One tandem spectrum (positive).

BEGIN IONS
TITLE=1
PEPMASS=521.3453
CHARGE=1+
57.0703 3 C4H9+
67.0545 4 C5H7+
69.0700 3 C5H9+
81.0698 7 C6H9+
83.0855 5 C6H11+
93.0699 3 C7H9+
95.0856 5 C7H11+
97.1010 2 C7H13+
109.1008 3 C8H13+
121.1009 5 C9H13+
123.1164 3 C9H15+
125.0957 5 C8H13O+
133.1010 2 C10H13+
135.1169 2 C10H15+
145.1014 3 C11H13+
211.0939 32 C9H16NaO4+
241.8471 2
267.1197 5 C12H20NaO5+
311.2585 14 C19H35O3+
444.9173 2
480.3502 4
521.3428 100 C28H50NaO7+ (precursor)
END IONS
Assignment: Ion formula probably C28H50NaO7+. Eluted at 7.9 min.

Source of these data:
Source given for the study: environmental samples
MS platform: Q Exactive
Run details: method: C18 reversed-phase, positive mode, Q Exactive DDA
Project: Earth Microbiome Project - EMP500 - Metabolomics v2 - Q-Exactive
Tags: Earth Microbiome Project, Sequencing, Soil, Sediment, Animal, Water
